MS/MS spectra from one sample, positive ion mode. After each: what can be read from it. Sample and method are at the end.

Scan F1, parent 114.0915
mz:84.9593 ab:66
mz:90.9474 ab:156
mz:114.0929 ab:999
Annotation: Ion formula C6H12NO+; adduct and structure open. This scan alone may not settle the call. Elutes at 0.6 min.

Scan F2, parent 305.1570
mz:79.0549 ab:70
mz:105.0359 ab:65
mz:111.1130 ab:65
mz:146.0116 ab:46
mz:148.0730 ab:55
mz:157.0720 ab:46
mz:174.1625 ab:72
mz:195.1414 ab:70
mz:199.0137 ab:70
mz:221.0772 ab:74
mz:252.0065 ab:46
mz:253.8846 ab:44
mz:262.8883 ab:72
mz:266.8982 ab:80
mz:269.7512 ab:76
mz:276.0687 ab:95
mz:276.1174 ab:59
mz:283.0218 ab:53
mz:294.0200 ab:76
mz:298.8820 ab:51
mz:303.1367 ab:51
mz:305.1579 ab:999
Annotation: Ion formula probably C12H26NaO7+. This ion alone may not settle the call. Elutes at 0.7 min.

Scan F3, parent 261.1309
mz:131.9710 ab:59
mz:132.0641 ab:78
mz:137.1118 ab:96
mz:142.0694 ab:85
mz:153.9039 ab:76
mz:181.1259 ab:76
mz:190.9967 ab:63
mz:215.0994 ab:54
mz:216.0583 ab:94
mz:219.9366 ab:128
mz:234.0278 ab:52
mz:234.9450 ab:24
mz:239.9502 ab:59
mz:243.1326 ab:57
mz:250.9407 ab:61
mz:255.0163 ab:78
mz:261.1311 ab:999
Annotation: Ion formula C10H22NaO6+; adduct and structure open. This ion alone may not settle the call. Elutes at 0.7 min.

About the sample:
Organism: Homo sapiens
Acquired on: maXis
Preparation in this study: Fecal swab heads extracted with 90% ethanol-water, sonicated, dried and resuspended; reverse-phase C18 UHPLC on Bruker Impact HD qTOF, positive ESI, data-dependent MS/MS.
Run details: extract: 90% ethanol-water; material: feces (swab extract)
Study: AMG Veg 500 09222016
Tags: fecal, American Gut, plant eaters
